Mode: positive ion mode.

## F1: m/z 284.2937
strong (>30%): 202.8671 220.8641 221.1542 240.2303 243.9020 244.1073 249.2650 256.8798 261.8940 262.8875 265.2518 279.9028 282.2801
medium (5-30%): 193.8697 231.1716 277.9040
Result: Best ion formula, uncertain: C18H38NO+. This scan alone may not settle the call. Some main peaks are unassigned, so the spectrum may be mixed. Observed at 508 s.

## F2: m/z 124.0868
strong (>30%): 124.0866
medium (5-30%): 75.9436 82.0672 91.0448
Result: Best ion formula, uncertain: C6H10N3+. Observed at 515 s.

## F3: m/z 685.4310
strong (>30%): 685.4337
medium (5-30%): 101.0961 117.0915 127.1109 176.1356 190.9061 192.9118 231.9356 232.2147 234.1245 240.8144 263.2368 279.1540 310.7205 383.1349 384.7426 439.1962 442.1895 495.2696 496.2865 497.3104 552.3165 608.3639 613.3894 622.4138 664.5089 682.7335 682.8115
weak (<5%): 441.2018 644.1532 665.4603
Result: Composition C42H63NaO4P+; not identified further. Another ion of the same compound would help confirm this. Observed at 528 s.

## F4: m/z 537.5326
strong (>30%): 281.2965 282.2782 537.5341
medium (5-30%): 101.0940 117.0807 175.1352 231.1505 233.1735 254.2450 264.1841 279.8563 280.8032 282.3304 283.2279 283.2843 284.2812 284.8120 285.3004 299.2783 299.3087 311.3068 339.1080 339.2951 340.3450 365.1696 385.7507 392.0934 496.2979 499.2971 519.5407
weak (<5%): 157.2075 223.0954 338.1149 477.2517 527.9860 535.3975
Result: [M+H]+ of C34H68N2O2; a weak lead is N-[2-(hexadecanoylamino)ethyl]hexadecanamide, CCCCCCCCCCCCCCCC(=O)NCCNC(=O)CCCCCCCCCCCCCCC or something close to it. Likely class: Fatty Acyls. This scan alone may not settle the call. (p = 0.59). Observed at 529 s.
Possible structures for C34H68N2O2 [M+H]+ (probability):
N-[2-(hexadecanoylamino)ethyl]hexadecanamide, CCCCCCCCCCCCCCCC(=O)NCCNC(=O)CCCCCCCCCCCCCCC: 0.59
other: 0.41
Peak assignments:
537.5341: C34H69N2O2+ (precursor)
311.3068: C19H39N2O+
299.3087: C18H39N2O+
282.2782: C18H36NO+
281.2965: C18H37N2+
254.2450: C16H32NO+

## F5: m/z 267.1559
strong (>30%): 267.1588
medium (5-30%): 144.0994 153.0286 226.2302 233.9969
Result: Best ion formula, uncertain: C15H23O4+. This scan alone may not settle the call. Observed at 536 s.

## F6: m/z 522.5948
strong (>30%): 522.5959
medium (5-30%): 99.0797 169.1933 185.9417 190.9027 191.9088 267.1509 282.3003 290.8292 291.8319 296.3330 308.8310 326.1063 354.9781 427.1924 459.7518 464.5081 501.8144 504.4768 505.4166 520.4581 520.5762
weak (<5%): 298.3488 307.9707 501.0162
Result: Best ion formula, uncertain: C36H76N+. This scan alone may not settle the call. Observed at 550 s.

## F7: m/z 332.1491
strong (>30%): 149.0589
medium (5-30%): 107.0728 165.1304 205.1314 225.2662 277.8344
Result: Best ion formula, uncertain: C18H22NO5+. (p = 0.71). Observed at 550 s.
Peak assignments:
149.0589: C9H9O2+

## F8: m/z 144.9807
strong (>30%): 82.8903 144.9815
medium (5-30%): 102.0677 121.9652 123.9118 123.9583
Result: Likely inorganic or metal-containing ion. This scan alone may not settle the call. (p = 0.64). Observed at 550 s.

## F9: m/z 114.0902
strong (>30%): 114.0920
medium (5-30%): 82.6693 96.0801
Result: Likely formula C6H11NO ([M+H]+, ion C6H12NO+). This scan alone may not settle the call. (p = 0.71). Observed at 552 s.
Peak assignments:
114.0920: C6H12NO+ (precursor)
96.0801: C6H10N+ (H2O lost)

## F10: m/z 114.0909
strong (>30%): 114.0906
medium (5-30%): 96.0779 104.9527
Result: Composition C6H12NO+; not identified further. This scan alone may not settle the call. Observed at 556 s.

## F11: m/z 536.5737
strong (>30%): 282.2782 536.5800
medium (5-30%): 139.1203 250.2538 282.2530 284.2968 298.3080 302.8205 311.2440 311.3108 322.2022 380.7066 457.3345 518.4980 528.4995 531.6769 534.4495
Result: Best ion formula, uncertain: C36H74NO+. This scan alone may not settle the call. Observed at 560 s.

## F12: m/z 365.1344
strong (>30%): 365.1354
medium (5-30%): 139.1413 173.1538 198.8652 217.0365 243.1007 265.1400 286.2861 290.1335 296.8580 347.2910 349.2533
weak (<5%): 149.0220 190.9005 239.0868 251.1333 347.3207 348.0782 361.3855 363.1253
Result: Best ion formula, uncertain: C20H22NaO5+. Another ion of the same compound would help confirm this. Observed at 574 s.

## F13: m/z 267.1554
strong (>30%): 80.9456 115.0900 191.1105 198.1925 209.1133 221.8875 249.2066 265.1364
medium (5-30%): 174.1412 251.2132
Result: Best ion formula, uncertain: C15H23O4+. This scan alone may not settle the call. Observed at 576 s.

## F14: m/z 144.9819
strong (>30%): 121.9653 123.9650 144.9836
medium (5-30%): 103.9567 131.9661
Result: Likely inorganic or metal-containing ion. (p = 0.80). Observed at 582 s.

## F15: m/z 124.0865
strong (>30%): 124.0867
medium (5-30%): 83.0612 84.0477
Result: Composition C6H10N3+; not identified further. This scan alone may not settle the call. Observed at 586 s.

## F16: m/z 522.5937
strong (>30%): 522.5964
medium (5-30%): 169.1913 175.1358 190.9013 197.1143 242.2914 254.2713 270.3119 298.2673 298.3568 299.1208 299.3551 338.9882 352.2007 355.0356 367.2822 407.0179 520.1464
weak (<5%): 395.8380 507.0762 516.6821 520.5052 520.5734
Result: Best ion formula, uncertain: C36H76N+. This scan alone may not settle the call. Observed at 589 s.

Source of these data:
Species: Homo sapiens
Acquired on: maXis
Method: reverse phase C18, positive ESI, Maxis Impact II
Time: Week 12
Material: skin swab, armpit
Clinical group: healthy
Data set: Lululemon clothes study
Keywords: clothes, beauty
MassIVE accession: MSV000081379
